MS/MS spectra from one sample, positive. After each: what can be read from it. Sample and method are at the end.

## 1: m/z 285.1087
80.9478   349, 90.9764   84, 97.0645   60 <C6H9O+>, 108.0445   68, 148.9817   107, 156.0116   71
197.0956   315 <C14H13O+ loss of CH5NaO3>, 225.0908   929 <C15H13O2+ loss of H5NaO2>, 240.2321   105, 243.1019   354 <C15H15O3+ loss of H3NaO>, 285.1092   1000 <C15H18NaO4+ (precursor)>
Result: Ion C15H18NaO4+, likely [M+Na]+ of C15H18O4; structure open. This ion alone may not settle the call. Elutes at 4.1 min.

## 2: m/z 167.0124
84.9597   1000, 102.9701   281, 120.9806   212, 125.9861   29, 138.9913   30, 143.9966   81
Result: Likely inorganic or metal-containing ion. Elutes at 4.1 min.

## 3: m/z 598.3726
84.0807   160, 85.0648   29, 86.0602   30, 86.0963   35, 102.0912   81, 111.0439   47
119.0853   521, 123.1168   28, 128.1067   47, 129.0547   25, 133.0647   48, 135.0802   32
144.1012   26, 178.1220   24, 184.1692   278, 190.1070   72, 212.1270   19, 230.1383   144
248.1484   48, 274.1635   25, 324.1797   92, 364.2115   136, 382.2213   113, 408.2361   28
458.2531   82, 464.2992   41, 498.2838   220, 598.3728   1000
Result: Formula candidates: C35H52NO7+ 0.64. Assuming C35H52NO7+: fragment formulas: 498.2838 C29H40NO6+, 464.2992 C26H42NO6+, 458.2531 C26H36NO6+, 408.2361 C22H34NO6+, 382.2213 C20H32NO6+, 364.2115 C20H30NO5+, 324.1797 C17H26NO5+, 274.1635 C13H24NO5+, 248.1484 C11H22NO5+, 230.1383 C11H20NO4+, 190.1070 C8H16NO4+, 184.1692 C11H22NO+, 178.1220 C11H16NO+, 144.1012 C7H14NO2+, 135.0802 C9H11O+, 133.0647 C9H9O+, 129.0547 C6H9O3+, 128.1067 C7H14NO+, 123.1168 C9H15+, 119.0853 C9H11+, 111.0439 C6H7O2+, 102.0912 C5H12NO+, 86.0963 C5H12N+, 86.0602 C4H8NO+, 85.0648 C5H9O+, 84.0807 C5H10N+. Elutes at 4.2 min.

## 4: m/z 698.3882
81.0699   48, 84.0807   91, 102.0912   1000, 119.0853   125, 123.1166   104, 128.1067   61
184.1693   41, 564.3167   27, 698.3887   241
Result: Low-mass fragments fit 123.1166 C9H15+, 119.0853 C9H11+, 84.0807 C5H10N+. Formula candidates: C39H56NO10+ 0.48. Elutes at 4.2 min.

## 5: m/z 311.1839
120.1390   37, 137.8302   31, 153.0538   63 <C8H9O3+>, 209.1169   1000 <C12H17O3+>, 237.1118   686 <C13H17O4+ loss of C4H10O>, 255.1220   117 <C13H19O5+ loss of C4H8>
259.7747   30, 262.8688   34, 278.0442   32, 283.0594   293, 293.1726   48, 296.0307   71
311.1852   55 <C17H27O5+ (precursor)>
Result: Ion C17H27O5+, likely [M+H]+ of C17H26O5; structure open. Elutes at 4.2 min.

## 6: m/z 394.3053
89.0709   548 <C3H9N2O+>, 107.0494   81 <C7H7O+>, 149.0595   202 <C9H9O2+>, 163.1116   102 <C11H15O+>, 181.0627   24, 181.0968   836 <C9H13N2O2+>
184.0042   21, 193.8530   21, 219.1738   122 <C15H23O+>, 237.1229   1000 <C12H17N2O3+>, 237.1581   197, 293.1853   419 <C16H25N2O3+>
295.1071   21, 394.3033   22 <C22H40N3O3+ (precursor)>
Result: Best ion formula, uncertain: C22H40N3O3+. Elutes at 4.2 min.

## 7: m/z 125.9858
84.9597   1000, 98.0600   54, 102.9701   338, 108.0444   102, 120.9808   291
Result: Likely calcium adduct ion: CaC3H4NO2+. Elutes at 4.2 min.

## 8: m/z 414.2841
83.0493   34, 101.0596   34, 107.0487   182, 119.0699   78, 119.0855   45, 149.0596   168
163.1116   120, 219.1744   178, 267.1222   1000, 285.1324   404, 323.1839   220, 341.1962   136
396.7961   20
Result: Ion formula C22H40NO6+; adduct and structure open. Some main peaks are unassigned, so the spectrum may be mixed. Elutes at 4.3 min.

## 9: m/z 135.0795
91.0541   111 <C7H7+ loss of C2H4O>, 105.0697   75 <C8H9+ loss of CH2O>, 107.0490   41 <C7H7O+ loss of C2H4>, 107.0853   1000 <C8H11+ loss of CO>, 135.0803   126 <C9H11O+ (precursor)>
Result: Ion C9H11O+, likely [M+H]+ of C9H10O; structure open. Elutes at 4.3 min.
Chance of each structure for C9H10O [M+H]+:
  3,4-Dimethylbenzaldehyde, Cc1ccc(C=O)cc1C, p=15%
  2,4-Dimethylbenzaldehyde, Cc1ccc(C=O)c(C)c1, p=7%
  3,5-Dimethylbenzaldehyde, Cc1cc(C)cc(C=O)c1, p=4%
  none of these, p=74%

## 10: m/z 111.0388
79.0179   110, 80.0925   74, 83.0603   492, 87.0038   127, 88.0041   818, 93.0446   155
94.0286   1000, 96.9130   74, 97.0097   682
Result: No confident match or formula. Elutes at 4.3 min.

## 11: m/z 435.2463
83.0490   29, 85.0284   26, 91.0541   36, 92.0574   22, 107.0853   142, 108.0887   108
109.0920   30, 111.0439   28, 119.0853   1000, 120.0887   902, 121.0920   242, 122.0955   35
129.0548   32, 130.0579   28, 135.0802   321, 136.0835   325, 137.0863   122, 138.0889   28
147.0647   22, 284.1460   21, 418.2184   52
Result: Low-mass fragments fit 119.0853 C9H11+, 107.0853 C8H11+. Elutes at 4.5 min.

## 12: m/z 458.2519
91.0539   26, 107.0853   102 <C8H11+>, 111.0440   22, 119.0853   1000 <C9H11+>, 129.0544   32, 135.0802   274 <C9H11O+>
415.2119   31
Result: Best ion formula, uncertain: C26H36NO6+. This ion alone may not settle the call. Elutes at 4.5 min.

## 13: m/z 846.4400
91.0540   23, 107.0853   67 <C8H11+>, 111.0439   21, 119.0854   1000 <C9H11+>, 129.0544   36, 135.0802   325 <C9H11O+>
147.0649   26, 281.1375   51 <C15H21O5+>, 415.2108   179 <C24H31O6+>
Result: Best ion formula, uncertain: C48H64NO12+. This ion alone may not settle the call. Elutes at 4.5 min.

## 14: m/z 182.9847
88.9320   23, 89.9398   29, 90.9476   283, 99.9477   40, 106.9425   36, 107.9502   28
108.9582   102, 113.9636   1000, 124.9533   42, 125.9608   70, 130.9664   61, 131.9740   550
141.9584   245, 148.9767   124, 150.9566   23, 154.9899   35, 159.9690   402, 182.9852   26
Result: Likely iron adduct ion: FeC5H7N2O2+. Elutes at 4.5 min.

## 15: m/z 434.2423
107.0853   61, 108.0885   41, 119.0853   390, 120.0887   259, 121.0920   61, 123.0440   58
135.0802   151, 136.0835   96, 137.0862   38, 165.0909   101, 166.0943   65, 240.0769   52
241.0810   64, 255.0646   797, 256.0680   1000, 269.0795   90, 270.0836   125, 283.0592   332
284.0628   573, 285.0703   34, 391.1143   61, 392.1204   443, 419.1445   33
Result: Low-mass fragments fit 119.0853 C9H11+, 107.0853 C8H11+. Elutes at 4.6 min.

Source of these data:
Organism: Homo sapiens
Mass spectrometer: Q Exactive
Preparation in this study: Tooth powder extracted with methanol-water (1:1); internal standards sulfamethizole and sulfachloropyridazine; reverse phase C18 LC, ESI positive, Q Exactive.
Material: tooth powder
Method: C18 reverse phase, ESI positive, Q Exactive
Extract: methanol-water (1:1)
Clinical group: no disease reported
Title: phase2 1000 teeth
Keywords: Teeth, Stains
Accession: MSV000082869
